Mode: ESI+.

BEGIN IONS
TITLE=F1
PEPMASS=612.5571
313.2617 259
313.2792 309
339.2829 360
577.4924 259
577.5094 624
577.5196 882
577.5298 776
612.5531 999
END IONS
Best ion formula, uncertain: C37H74NO5+. This scan alone may not settle the call. Retention 13.7 min.

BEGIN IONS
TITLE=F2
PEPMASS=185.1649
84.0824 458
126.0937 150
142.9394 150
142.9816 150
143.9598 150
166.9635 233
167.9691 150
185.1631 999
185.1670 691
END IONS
Best ion formula, uncertain: C10H21N2O+. The call may need more than this one scan. Retention 17.3 min.

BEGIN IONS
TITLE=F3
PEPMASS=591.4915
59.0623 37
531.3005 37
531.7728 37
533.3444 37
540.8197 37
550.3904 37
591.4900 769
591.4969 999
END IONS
Best ion formula, uncertain: C35H68NaO5+. Another ion of the same compound would help confirm this. Retention 13.7 min.

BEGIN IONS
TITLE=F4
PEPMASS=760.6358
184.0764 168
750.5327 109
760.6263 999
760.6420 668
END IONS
Tentatively the lipid SM 38:1;O2 (C43H87N2O6P, [M+H]+). The selected precursor is its M+1 isotope peak. Retention 12.8 min.

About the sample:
Sample origin: Homo sapiens
Study design: Plasma lipidomics of women with cervical intraepithelial neoplasia grades 1 and 2/3, cervical cancer, and healthy controls. The study asks how plasma lipids change along progression from normal to precancer to cancer.
Preparation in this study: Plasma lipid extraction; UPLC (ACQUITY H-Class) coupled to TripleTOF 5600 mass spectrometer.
Material: plasma
Clinical group: healthy control
Title: Comparable plasma lipid changes in patients with high-grade cervical intraepithelial neoplasia and patients with cervical cancer
MassIVE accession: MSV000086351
